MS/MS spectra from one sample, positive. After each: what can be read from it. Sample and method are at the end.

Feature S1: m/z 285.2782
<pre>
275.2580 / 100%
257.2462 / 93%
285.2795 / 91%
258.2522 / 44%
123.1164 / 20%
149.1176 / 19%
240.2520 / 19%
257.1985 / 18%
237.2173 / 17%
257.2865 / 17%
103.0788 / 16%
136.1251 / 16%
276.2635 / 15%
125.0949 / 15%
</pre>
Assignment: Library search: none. Formula: undetermined. Neutral losses: C2H4 to 257.2462. RT 546 s.

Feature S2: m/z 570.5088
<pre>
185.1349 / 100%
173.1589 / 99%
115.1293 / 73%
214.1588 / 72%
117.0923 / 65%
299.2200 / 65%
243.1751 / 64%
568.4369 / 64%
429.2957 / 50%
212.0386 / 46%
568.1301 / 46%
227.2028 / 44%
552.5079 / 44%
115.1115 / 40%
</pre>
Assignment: Ion formula probably C34H68NO5+. A better scan would help confirm this. Much of the strong signal is not assigned to this ion. RT 541 s.

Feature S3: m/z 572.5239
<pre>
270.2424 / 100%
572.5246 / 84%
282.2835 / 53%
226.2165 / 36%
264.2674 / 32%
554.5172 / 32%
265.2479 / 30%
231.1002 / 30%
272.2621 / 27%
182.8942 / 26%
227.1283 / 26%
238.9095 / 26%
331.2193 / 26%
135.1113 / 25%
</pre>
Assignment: Ion formula probably C34H70NO5+. Much of the strong signal is not assigned to this ion. RT 580 s.

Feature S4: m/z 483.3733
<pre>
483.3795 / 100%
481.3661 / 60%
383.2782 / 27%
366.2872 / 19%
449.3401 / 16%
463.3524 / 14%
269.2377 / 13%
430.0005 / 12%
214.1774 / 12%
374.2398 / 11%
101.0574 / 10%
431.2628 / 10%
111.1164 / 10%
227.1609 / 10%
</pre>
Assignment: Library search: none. Formula: undetermined. Fragments with one fitting formula: 111.1164 C8H15+. RT 529 s.

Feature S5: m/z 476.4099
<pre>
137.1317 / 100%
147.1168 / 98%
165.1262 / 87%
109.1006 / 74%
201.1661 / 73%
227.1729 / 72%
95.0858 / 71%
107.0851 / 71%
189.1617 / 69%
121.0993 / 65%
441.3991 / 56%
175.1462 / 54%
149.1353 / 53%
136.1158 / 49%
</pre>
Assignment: Ion formula probably C30H54NO3+. Much of the strong signal is not assigned to this ion. RT 529 s.

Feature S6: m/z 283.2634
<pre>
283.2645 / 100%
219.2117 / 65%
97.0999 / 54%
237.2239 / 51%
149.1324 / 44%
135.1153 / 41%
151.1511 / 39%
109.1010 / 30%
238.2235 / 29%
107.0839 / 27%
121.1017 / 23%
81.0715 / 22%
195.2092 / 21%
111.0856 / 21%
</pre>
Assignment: The ion is C18H35O2+. Much of the strong signal is not assigned to this ion. RT 521 s.

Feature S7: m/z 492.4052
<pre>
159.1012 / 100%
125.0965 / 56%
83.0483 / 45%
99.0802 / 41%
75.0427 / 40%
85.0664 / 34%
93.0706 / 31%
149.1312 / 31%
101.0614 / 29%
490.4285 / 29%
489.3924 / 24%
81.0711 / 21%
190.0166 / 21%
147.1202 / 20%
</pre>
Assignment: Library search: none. Formula: undetermined. Fragments with one fitting formula: 125.0965 C8H13O+, 99.0802 C6H11O+. RT 544 s.

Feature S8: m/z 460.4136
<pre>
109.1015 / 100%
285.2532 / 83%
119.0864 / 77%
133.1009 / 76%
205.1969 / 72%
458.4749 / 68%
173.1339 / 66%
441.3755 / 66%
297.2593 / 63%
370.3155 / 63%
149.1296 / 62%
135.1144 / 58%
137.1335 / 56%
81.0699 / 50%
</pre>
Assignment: Ion formula probably C30H54NO2+. A better scan would help confirm this. Much of the strong signal is not assigned to this ion. RT 530 s.

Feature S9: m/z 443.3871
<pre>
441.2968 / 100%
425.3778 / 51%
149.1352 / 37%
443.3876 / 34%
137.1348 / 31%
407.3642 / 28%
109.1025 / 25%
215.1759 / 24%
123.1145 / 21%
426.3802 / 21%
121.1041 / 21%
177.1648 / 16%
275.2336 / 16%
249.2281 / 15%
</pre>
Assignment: Ion formula probably C30H51O2+. A better scan would help confirm this. Much of the strong signal is not assigned to this ion. RT 544 s.

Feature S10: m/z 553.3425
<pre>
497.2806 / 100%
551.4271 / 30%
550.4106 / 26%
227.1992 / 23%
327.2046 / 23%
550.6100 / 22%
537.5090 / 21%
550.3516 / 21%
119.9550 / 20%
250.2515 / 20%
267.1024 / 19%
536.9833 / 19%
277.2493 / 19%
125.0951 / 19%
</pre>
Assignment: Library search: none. Formula: undetermined. Neutral losses: C4H8 to 497.2806. RT 567 s.

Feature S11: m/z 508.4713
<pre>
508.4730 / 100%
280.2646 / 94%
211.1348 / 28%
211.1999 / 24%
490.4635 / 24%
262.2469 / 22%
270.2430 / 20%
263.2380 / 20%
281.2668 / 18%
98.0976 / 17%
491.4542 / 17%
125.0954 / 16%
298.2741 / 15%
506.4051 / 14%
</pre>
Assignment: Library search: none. Tentative formulas, best first: C32H62NO3+ (score 0.67, explains 42%). Top candidate: [M+H]+ of C32H61NO3. If C32H62NO3+: assigned ions: 490.4635 C32H60NO2+, 298.2741 C18H36NO2+, 280.2646 C18H34NO+, 270.2430 C16H32NO2+, 263.2380 C18H31O+, 125.0954 C8H13O+. RT 526 s.

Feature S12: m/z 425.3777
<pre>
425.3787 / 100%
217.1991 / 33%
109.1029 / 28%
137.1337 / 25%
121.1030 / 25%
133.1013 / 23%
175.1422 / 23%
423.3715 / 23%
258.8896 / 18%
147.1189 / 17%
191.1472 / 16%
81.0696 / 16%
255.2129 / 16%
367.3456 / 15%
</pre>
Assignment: Ion formula probably C30H49O+. Much of the strong signal is not assigned to this ion. RT 571 s.

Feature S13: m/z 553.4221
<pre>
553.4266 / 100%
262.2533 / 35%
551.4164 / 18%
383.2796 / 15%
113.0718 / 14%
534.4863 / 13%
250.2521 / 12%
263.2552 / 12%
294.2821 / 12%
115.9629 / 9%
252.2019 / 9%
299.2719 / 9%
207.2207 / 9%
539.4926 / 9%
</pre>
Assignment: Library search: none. Formula: undetermined. RT 577 s.

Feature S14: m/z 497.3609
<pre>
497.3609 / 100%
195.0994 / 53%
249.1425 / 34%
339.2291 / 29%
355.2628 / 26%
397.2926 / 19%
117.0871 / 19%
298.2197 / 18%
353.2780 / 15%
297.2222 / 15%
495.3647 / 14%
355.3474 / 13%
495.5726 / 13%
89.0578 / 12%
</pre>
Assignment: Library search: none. Formula: undetermined. RT 532 s.

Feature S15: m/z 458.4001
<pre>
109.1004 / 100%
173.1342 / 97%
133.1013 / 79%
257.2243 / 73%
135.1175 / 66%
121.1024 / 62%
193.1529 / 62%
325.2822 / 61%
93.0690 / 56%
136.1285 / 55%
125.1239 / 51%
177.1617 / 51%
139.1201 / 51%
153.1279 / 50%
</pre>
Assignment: Ion formula probably C30H52NO2+. Much of the strong signal is not assigned to this ion. RT 539 s.

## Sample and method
Organism: Homo sapiens
Acquired on: maXis
Sample: extract: ethanol-water (1:1); material: skin swab; method: C18 reverse phase, ESI positive, maXis; clinical group: healthy
Title: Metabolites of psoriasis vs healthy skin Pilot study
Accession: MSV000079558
